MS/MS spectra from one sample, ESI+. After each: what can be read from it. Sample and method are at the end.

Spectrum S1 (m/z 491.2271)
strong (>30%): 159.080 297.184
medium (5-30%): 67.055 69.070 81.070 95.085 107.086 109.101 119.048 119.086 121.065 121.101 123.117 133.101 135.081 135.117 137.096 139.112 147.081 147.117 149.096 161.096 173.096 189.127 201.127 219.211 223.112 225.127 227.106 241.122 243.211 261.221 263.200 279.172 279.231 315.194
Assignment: Likely formula C26H34O9 ([M+H]+, ion C26H35O9+). It comes off at 304 s.
Candidates for C26H34O9 [M+H]+, with the chance of each: 43% 4-Ketoretinoic acid glucuronide, CC(C=CC1=C(C)C(=O)CCC1(C)C)=CC=CC(C)=CC(=O)OC1OC(C(=O)O)C(O)C(O)C1O; 10% 4-Oxo-9-cis-retinoyl-beta-glucuronide, CC(C=CC1=C(C)CCC(=O)C1(C)C)=CC=CC(C)=CC(=O)OC1OC(C(=O)O)C(O)C(O)C1O; 47% none of these
Assigned peaks: 67.055 = C5H7+; 69.070 = C5H9+; 81.070 = C6H9+; 95.085 = C7H11+; 107.086 = C8H11+; 109.101 = C8H13+; 119.048 = C8H7O+; 119.086 = C9H11+; 121.065 = C8H9O+; 121.101 = C9H13+; 123.117 = C9H15+; 133.101 = C10H13+; 135.081 = C9H11O+; 135.117 = C10H15+; 137.096 = C9H13O+; 139.112 = C9H15O+; 147.081 = C10H11O+; 147.117 = C11H15+; 149.096 = C10H13O+; 159.080 = C11H11O+; 161.096 = C11H13O+; 173.096 = C12H13O+; 189.127 = C13H17O+; 201.127 = C14H17O+; 219.211 = C16H27+; 223.112 = C16H15O+; 225.127 = C16H17O+; 227.106 = C15H15O2+; 241.122 = C16H17O2+; 243.211 = C18H27+; 261.221 = C18H29O+; 263.200 = C17H27O2+; 279.231 = C18H31O2+; 297.184 = C20H25O2+; 315.194 = C20H27O3+

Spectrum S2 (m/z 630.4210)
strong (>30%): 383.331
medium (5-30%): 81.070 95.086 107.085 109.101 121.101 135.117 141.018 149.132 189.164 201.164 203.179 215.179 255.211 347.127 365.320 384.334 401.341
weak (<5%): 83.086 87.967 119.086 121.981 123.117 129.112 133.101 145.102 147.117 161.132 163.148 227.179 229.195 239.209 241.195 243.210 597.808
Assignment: Likely formula C33H56O10 ([M+NH4]+, ion C33H60NO10+). Class: Steroids and steroid derivatives. It comes off at 304 s.
Assigned peaks: 81.070 = C6H9+; 95.086 = C7H11+; 107.085 = C8H11+; 109.101 = C8H13+; 121.101 = C9H13+; 123.117 = C9H15+; 135.117 = C10H15+; 141.018 = C6H5O4+; 147.117 = C11H15+; 149.132 = C11H17+; 161.132 = C12H17+; 163.148 = C12H19+; 189.164 = C14H21+; 201.164 = C15H21+; 203.179 = C15H23+; 215.179 = C16H23+; 243.210 = C18H27+; 255.211 = C19H27+; 401.341 = C27H45O2+

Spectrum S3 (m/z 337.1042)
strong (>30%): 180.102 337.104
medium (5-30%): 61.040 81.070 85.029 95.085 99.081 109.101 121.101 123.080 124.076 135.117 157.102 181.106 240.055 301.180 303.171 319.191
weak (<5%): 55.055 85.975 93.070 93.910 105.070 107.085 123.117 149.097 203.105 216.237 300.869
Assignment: Tentative composition C18H18NaO5+. This scan alone may not settle the call. It comes off at 304 s.

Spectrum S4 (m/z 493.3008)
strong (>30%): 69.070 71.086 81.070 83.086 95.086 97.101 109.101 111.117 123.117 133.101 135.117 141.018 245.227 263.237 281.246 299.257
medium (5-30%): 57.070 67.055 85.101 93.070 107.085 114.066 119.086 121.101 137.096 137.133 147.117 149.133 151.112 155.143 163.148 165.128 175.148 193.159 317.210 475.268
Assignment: Likely formula C24H44O10 ([M+H]+, ion C24H45O10+). It comes off at 305 s.
Assigned peaks: 57.070 = C4H9+; 67.055 = C5H7+; 69.070 = C5H9+; 71.086 = C5H11+; 81.070 = C6H9+; 83.086 = C6H11+; 85.101 = C6H13+; 93.070 = C7H9+; 95.086 = C7H11+; 97.101 = C7H13+; 107.085 = C8H11+; 109.101 = C8H13+; 111.117 = C8H15+; 119.086 = C9H11+; 121.101 = C9H13+; 123.117 = C9H15+; 133.101 = C10H13+; 135.117 = C10H15+; 137.096 = C9H13O+; 137.133 = C10H17+; 141.018 = C6H5O4+; 147.117 = C11H15+; 149.133 = C11H17+; 151.112 = C10H15O+; 155.143 = C10H19O+; 163.148 = C12H19+; 165.128 = C11H17O+; 175.148 = C13H19+; 193.159 = C13H21O+; 245.227 = C18H29+; 263.237 = C18H31O+

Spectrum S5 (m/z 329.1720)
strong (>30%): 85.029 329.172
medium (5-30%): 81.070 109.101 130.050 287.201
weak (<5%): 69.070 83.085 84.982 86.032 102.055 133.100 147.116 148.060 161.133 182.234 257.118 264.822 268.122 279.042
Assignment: Tentative composition C18H26NaO4+. This ion alone may not settle the call. It comes off at 307 s.
Assigned peaks: 69.070 = C5H9+; 81.070 = C6H9+; 83.085 = C6H11+; 85.029 = C4H5O2+; 109.101 = C8H13+; 133.100 = C10H13+; 147.116 = C11H15+; 161.133 = C12H17+; 329.172 = C18H26NaO4+ (precursor)

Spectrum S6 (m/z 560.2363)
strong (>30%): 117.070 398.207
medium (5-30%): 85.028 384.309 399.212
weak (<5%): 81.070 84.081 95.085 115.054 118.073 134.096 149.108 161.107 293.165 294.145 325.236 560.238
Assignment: By mass alone: 117.070 C9H9+, 85.028 C4H5O2+. Ranked ion formulas (unconfirmed): C29H35N3NaO7+, score 0.13. It comes off at 307 s.

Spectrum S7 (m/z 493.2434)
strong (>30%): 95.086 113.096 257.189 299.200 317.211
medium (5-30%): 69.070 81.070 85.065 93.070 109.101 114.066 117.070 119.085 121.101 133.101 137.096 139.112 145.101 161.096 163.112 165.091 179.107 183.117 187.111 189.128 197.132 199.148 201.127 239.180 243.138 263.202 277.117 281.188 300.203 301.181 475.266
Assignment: Mass differences fit C6H8O6 to 317.211. Ranked ion formulas (unconfirmed): C26H37O9+, score 0.82. Assuming C26H37O9+: peaks explained: 317.211 C20H29O3+, 301.181 C19H25O3+, 299.200 C20H27O2+, 263.202 C17H27O2+, 257.189 C18H25O+, 243.138 C16H19O2+, 239.180 C18H23+, 201.127 C14H17O+, 199.148 C15H19+, 197.132 C15H17+, 189.128 C13H17O+, 187.111 C13H15O+, 183.117 C14H15+, 179.107 C11H15O2+, 165.091 C10H13O2+, 163.112 C11H15O+, 161.096 C11H13O+, 145.101 C11H13+, 139.112 C9H15O+, 137.096 C9H13O+, 133.101 C10H13+, 121.101 C9H13+, 119.085 C9H11+, 117.070 C9H9+, 113.096 C7H13O+, 109.101 C8H13+, 95.086 C7H11+, 93.070 C7H9+, 85.065 C5H9O+, 81.070 C6H9+, 69.070 C5H9+. It comes off at 307 s.

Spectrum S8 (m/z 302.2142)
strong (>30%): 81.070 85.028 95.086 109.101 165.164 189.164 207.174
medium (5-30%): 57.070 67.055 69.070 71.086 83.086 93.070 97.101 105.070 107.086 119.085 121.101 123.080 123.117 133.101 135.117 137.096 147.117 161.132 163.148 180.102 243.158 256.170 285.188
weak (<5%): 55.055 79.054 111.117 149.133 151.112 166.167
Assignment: Tentative composition C16H32NO2S+. This scan alone may not settle the call. It comes off at 307 s.
Assigned peaks: 55.055 = C4H7+; 57.070 = C4H9+; 67.055 = C5H7+; 69.070 = C5H9+; 71.086 = C5H11+; 79.054 = C6H7+; 81.070 = C6H9+; 83.086 = C6H11+; 85.028 = C4H5O2+; 93.070 = C7H9+; 95.086 = C7H11+; 97.101 = C7H13+; 105.070 = C8H9+; 107.086 = C8H11+; 109.101 = C8H13+; 111.117 = C8H15+; 119.085 = C9H11+; 121.101 = C9H13+; 123.080 = C8H11O+; 123.117 = C9H15+; 133.101 = C10H13+; 135.117 = C10H15+; 137.096 = C9H13O+; 147.117 = C11H15+; 149.133 = C11H17+; 151.112 = C10H15O+; 161.132 = C12H17+; 163.148 = C12H19+; 165.164 = C12H21+; 189.164 = C14H21+; 207.174 = C14H23O+; 285.188 = C16H29O2S+

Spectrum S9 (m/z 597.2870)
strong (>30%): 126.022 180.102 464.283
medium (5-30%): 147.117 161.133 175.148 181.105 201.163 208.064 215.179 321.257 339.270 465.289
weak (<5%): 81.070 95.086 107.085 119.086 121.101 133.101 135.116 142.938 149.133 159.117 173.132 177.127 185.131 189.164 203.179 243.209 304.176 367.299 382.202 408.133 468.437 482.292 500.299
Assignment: Ion formula C26H49N2O9S2+; adduct and structure open. Class: Steroids and steroid derivatives. It comes off at 307 s.
Assigned peaks: 126.022 = C2H8NO3S+; 147.117 = C11H15+; 161.133 = C12H17+; 175.148 = C13H19+; 180.102 = C10H14NO2+; 201.163 = C15H21+; 208.064 = C7H14NO4S+; 215.179 = C16H23+; 339.270 = C21H39OS+

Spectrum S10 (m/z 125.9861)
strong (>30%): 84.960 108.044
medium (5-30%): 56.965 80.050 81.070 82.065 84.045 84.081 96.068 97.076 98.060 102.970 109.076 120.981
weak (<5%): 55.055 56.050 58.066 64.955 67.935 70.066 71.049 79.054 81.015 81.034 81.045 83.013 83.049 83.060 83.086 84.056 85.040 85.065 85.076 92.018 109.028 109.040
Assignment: No annotation. It comes off at 309 s.

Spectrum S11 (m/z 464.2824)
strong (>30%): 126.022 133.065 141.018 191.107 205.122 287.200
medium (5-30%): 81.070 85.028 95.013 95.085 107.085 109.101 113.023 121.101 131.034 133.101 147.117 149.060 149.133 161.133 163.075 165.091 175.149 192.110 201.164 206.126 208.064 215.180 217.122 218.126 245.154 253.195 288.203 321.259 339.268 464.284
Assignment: By mass alone: 161.133 C12H17+, 149.133 C11H17+, 147.117 C11H15+, 133.101 C10H13+, 121.101 C9H13+, 113.023 C5H5O3+, 109.101 C8H13+, 107.085 C8H11+, 95.085 C7H11+, 95.013 C5H3O2+, 85.028 C4H5O2+, 81.070 C6H9+. It comes off at 309 s.

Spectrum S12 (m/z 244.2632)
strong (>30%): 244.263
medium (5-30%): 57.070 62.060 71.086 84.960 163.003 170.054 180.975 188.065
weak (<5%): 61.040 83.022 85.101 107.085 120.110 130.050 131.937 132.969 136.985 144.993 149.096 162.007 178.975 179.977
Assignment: Likely formula C15H33NO ([M+H]+, ion C15H34NO+). It comes off at 309 s.

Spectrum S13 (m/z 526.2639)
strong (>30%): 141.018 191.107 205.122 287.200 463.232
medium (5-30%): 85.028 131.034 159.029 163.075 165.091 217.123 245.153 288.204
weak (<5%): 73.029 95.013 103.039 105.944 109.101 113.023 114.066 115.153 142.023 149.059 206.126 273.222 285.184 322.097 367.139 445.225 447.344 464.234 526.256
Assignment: Likely formula C26H36O10 ([M+NH4]+, ion C26H40NO10+). Class: Prenol lipids. It comes off at 310 s.
Assigned peaks: 85.028 = C4H5O2+; 131.034 = C5H7O4+; 141.018 = C6H5O4+; 149.059 = C9H9O2+; 159.029 = C6H7O5+; 163.075 = C10H11O2+; 165.091 = C10H13O2+; 191.107 = C12H15O2+; 205.122 = C13H17O2+; 217.123 = C14H17O2+; 245.153 = C16H21O2+; 287.200 = C19H27O2+; 463.232 = C25H35O8+

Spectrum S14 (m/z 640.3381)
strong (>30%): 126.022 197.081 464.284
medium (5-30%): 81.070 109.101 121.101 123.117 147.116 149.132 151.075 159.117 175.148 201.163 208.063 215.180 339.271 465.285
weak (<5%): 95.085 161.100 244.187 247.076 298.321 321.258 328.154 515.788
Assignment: By mass alone: 159.117 C12H15+, 149.132 C11H17+, 147.116 C11H15+, 123.117 C9H15+, 121.101 C9H13+, 109.101 C8H13+, 81.070 C6H9+. It comes off at 312 s.

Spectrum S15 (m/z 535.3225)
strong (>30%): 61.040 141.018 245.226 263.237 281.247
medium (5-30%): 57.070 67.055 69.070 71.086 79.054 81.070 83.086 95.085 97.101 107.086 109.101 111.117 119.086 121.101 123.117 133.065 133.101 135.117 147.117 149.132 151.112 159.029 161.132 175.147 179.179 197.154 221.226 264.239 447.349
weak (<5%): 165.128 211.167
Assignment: Ranked ion formulas (unconfirmed): C25H47N2O10+, score 0.56. Assuming C25H47N2O10+: fragments: 281.247 C18H33O2+, 263.237 C18H31O+, 245.226 C18H29+, 221.226 C16H29+, 197.154 C12H21O2+, 179.179 C13H23+, 175.147 C13H19+, 165.128 C11H17O+, 161.132 C12H17+, 159.029 C6H7O5+, 151.112 C10H15O+, 149.132 C11H17+, 147.117 C11H15+, 141.018 C6H5O4+, 135.117 C10H15+, 133.101 C10H13+, 133.065 C9H9O+, 123.117 C9H15+, 121.101 C9H13+, 119.086 C9H11+, 111.117 C8H15+, 109.101 C8H13+, 107.086 C8H11+, 97.101 C7H13+, 95.085 C7H11+, 83.086 C6H11+, 81.070 C6H9+, 79.054 C6H7+, 71.086 C5H11+, 69.070 C5H9+, 67.055 C5H7+, 57.070 C4H9+. It comes off at 313 s.

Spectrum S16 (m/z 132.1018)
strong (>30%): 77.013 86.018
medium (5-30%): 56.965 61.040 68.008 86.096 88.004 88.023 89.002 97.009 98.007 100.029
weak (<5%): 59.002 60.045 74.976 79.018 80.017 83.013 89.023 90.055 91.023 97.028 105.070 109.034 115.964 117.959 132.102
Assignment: Likely formula C6H13NO2 ([M+H]+, ion C6H14NO2+). Some main peaks are unassigned, so the spectrum may be mixed. It comes off at 313 s.

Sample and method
Organism or sample type: Homo sapiens
Instrument: Q Exactive
Method: C18 RP-UHPLC, positive mode, Q Exactive
Material: urine
Dataset: IIN - Seed Urine Data
Accession: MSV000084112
